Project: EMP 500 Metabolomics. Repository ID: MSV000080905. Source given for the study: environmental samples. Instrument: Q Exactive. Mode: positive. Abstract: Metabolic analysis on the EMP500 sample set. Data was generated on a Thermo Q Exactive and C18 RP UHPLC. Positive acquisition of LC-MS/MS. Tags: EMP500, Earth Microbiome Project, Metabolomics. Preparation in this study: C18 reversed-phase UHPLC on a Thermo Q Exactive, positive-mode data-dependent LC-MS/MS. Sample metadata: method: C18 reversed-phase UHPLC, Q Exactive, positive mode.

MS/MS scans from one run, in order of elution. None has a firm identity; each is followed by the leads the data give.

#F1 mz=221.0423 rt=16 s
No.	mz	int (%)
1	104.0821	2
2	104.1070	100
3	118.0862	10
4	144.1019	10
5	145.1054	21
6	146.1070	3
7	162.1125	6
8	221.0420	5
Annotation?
Ion formula probably C6H14KO6+. This ion alone may not settle the call. Some main peaks are unassigned, so the spectrum may be mixed.

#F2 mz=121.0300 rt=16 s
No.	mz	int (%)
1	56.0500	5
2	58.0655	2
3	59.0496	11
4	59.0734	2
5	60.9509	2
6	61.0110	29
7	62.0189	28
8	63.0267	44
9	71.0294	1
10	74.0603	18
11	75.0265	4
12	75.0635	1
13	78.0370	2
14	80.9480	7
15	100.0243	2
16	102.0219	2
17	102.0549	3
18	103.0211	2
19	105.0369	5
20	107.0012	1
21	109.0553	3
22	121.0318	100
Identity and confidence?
C4H9O2S+; most likely C4H8O2S as [M+H]+. No structure assigned. (p = 0.86)

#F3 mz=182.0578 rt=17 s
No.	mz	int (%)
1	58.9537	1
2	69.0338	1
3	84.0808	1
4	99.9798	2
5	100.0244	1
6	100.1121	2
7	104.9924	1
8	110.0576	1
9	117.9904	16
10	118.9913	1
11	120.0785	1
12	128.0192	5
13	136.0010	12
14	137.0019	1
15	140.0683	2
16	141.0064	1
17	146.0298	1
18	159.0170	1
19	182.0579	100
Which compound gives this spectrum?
Ion formula probably C7H13KNO2+. This ion alone may not settle the call.

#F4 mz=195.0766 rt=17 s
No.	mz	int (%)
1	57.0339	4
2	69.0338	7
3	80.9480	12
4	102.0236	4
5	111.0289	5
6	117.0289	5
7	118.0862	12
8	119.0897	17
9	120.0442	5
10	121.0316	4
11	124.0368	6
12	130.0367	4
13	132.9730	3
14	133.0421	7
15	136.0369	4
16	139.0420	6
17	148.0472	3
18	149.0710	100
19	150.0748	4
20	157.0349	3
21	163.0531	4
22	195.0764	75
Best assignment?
Precursor loses CH2O2 to 149.0710. C9H11N2O3+; most likely C9H10N2O3 as [M+H]+. No structure assigned. (p = 0.87)

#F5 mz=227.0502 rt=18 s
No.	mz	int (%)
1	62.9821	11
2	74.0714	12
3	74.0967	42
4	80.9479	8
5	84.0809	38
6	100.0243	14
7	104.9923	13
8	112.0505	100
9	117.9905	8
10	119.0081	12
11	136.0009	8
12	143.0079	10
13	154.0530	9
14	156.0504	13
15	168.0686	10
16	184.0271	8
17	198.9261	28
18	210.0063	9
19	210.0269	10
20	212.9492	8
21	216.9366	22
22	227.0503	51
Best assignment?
Low-mass fragments fit 84.0809 C5H10N+. Formula: undetermined. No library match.

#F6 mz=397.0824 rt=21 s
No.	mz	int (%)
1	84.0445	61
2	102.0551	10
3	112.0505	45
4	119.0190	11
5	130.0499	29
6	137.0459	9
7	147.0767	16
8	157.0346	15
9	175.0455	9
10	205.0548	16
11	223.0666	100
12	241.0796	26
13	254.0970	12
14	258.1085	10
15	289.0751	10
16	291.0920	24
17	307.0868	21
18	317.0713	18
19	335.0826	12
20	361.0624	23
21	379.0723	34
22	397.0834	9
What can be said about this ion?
Precursor loses H2O to 379.0723, 2 H2O to 361.0624. Low-mass fragments fit 147.0767 C5H11N2O3+, 130.0499 C5H8NO3+, 112.0505 C4H6N3O+, 102.0551 C4H8NO2+, 84.0445 C4H6NO+. Ranked ion formulas (unconfirmed): C11H17N4O12+ (score 0.13, explains 92%). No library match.

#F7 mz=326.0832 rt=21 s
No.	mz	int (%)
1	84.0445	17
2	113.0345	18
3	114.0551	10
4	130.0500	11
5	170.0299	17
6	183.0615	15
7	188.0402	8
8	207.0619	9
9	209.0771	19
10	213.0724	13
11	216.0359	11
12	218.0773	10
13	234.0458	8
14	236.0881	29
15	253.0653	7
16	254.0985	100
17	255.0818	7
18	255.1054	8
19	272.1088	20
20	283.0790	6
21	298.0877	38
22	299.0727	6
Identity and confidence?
Precursor loses CO to 298.0877. Low-mass fragments fit 130.0500 C5H8NO3+, 114.0551 C5H8NO2+, 113.0345 C4H5N2O2+, 84.0445 C4H6NO+. Formula: undetermined. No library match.

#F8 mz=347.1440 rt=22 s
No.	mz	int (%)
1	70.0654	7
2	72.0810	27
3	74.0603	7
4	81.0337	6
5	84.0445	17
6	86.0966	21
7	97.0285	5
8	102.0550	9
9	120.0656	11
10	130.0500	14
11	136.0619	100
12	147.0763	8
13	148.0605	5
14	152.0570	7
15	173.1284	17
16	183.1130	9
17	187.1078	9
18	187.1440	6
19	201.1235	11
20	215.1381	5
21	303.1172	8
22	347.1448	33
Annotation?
Low-mass fragments fit 130.0500 C5H8NO3+, 120.0656 C4H10NO3+, 86.0966 C5H12N+, 84.0445 C4H6NO+, 72.0810 C4H10N+. Formula: undetermined. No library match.

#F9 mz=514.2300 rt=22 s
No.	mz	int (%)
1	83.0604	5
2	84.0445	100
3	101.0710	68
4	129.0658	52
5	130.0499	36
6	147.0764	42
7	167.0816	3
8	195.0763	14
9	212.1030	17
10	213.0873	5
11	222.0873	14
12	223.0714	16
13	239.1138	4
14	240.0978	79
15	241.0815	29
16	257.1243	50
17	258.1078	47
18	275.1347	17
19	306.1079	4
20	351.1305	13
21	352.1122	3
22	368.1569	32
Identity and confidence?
Ion formula probably C25H32N5O7+. (p = 0.81)

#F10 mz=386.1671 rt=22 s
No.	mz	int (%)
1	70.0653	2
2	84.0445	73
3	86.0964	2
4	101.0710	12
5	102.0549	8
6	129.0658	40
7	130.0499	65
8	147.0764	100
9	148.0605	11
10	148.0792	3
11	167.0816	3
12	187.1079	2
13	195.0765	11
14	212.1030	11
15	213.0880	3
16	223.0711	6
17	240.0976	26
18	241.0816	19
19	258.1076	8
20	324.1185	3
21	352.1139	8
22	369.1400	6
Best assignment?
Tentatively NC(=O)CCC(NC(=O)C(CCC(N)=O)NC(=O)C1CCC(=O)N1)C(=O)O or a related isomer (C15H23N5O7, [M+H]+). (p = 0.51).
Ranked candidates: 34% NC(=O)CCC(NC(=O)C(CCC(N)=O)NC(=O)C1CCC(=O)N1)C(=O)O as [M+H]+ | 3% Glu-Gln-Gln, NC(=O)CCC(NC(=O)C(CCC(N)=O)NC(=O)C(N)CCC(=O)O)C(=O)O as [M+H-H2O]+ | 63% not listed

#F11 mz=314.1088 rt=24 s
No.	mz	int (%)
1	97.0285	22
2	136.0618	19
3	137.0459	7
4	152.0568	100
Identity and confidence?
Precursor loses C6H10O5 to 152.0568. Low-mass fragments fit 97.0285 C5H5O2+. Formula: undetermined. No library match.

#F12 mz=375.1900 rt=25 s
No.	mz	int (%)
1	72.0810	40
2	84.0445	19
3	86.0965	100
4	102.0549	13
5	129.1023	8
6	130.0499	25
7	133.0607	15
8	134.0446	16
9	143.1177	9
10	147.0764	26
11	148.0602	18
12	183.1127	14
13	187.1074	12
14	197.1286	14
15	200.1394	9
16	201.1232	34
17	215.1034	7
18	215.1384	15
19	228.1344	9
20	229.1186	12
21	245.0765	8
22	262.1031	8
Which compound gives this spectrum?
Low-mass fragments fit 147.0764 C5H11N2O3+, 130.0499 C5H8NO3+, 86.0965 C5H12N+, 84.0445 C4H6NO+, 72.0810 C4H10N+. Ranked ion formulas (unconfirmed): C20H27N2O5+ (score 0.74, explains 90%). If right, neutral C20H26N2O5, [M+H]+. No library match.

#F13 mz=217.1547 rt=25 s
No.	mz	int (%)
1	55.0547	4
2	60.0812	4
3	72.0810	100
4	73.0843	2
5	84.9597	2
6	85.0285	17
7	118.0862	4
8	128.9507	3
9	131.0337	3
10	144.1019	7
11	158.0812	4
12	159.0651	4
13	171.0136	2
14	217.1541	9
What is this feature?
C10H21N2O3+; most likely C10H20N2O3 as [M+H]+. No structure assigned. Class: Carboxylic acids and derivatives. (p = 0.90).
Ranked candidates for C10H20N2O3 [M+H]+: 21% Valylvaline, CC(C)C(N)C(=O)NC(C(=O)O)C(C)C | 3% 2-(2-aminopentanoylamino)-3-methylbutanoic acid, CCCC(N)C(=O)NC(C(=O)O)C(C)C | 76% not listed

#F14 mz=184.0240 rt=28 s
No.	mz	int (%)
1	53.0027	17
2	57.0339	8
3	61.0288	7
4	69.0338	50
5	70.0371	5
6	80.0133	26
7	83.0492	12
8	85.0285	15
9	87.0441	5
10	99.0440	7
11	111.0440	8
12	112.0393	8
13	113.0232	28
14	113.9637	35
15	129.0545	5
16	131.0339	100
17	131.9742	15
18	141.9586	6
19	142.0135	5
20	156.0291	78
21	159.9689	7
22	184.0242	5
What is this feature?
Precursor loses CO to 156.0291. Composition C7H6NO5+; not identified further. May be an in-source fragment. (p = 0.96)

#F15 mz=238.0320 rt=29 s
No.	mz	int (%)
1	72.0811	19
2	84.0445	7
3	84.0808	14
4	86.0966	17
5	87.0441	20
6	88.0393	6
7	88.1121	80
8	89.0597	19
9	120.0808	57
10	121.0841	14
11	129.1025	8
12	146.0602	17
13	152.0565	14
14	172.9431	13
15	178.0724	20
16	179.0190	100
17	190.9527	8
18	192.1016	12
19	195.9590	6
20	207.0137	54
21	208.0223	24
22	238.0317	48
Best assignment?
Precursor loses CH2O to 208.0223. Ion formula probably C8H9NNaO6+. This ion alone may not settle the call.

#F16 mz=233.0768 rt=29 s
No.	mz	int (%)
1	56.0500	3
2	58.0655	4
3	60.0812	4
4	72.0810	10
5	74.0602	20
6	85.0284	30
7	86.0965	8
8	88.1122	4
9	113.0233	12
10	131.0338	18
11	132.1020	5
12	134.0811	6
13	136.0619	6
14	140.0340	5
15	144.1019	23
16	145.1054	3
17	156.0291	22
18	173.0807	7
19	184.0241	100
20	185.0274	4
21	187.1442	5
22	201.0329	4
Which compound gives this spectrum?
C8H13N2O6+; most likely C8H9NO6 as [M+NH4]+. No structure assigned. (p = 0.90)

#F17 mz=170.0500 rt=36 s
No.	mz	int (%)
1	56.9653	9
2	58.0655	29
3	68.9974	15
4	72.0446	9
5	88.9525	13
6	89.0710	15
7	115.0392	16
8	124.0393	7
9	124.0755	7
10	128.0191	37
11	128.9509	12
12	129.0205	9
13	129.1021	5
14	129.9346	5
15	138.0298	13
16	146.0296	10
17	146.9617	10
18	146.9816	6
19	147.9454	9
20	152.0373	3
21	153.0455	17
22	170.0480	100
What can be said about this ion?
Low-mass fragments fit 58.0655 C3H8N+. Formula: undetermined. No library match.

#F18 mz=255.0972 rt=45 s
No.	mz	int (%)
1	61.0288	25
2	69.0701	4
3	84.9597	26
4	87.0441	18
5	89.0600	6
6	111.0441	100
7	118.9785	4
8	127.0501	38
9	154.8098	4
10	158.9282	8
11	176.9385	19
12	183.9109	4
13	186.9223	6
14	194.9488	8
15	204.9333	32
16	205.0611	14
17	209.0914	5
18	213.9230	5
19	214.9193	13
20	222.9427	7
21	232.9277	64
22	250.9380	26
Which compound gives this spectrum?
Ion formula probably C11H15N2O5+. (p = 0.85)

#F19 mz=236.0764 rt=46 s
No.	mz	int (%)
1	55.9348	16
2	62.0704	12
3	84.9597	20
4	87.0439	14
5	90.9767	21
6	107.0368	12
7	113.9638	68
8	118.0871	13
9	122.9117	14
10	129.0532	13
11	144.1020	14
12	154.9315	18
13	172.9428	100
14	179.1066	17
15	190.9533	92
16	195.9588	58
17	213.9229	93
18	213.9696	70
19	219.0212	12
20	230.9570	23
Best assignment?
Composition C8H14NO7+; not identified further. This scan alone may not settle the call. Some main peaks are unassigned, so the spectrum may be mixed.

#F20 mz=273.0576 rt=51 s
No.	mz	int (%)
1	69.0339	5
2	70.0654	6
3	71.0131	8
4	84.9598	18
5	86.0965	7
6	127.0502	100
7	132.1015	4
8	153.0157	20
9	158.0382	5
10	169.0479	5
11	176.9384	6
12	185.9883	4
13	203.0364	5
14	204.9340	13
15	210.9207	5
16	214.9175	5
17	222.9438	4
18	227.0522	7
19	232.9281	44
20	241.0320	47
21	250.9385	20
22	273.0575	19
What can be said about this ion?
Precursor loses CH4O to 241.0320. Composition C9H14NaO8+; not identified further. This ion alone may not settle the call. Some main peaks are unassigned, so the spectrum may be mixed.

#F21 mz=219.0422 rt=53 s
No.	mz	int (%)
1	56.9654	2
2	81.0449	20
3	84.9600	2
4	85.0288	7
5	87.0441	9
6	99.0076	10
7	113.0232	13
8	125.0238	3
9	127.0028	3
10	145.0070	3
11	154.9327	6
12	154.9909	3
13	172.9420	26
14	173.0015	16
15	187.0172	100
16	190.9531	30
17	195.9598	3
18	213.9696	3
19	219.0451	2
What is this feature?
Precursor loses CH4O to 187.0172, C2H6O to 173.0015. Ion formula probably C7H11N2O4S+. (p = 0.71)

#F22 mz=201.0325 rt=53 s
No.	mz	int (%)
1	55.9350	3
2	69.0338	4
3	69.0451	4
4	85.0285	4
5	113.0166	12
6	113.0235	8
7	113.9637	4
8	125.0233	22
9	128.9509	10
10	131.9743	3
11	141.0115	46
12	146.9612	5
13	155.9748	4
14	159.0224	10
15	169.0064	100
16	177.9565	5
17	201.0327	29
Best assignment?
Precursor loses CH4O to 169.0064, C2H2O to 159.0224, C2H4O2 to 141.0115. C7H9N2O3S+; most likely C7H8N2O3S as [M+H]+. No structure assigned. (p = 0.82)
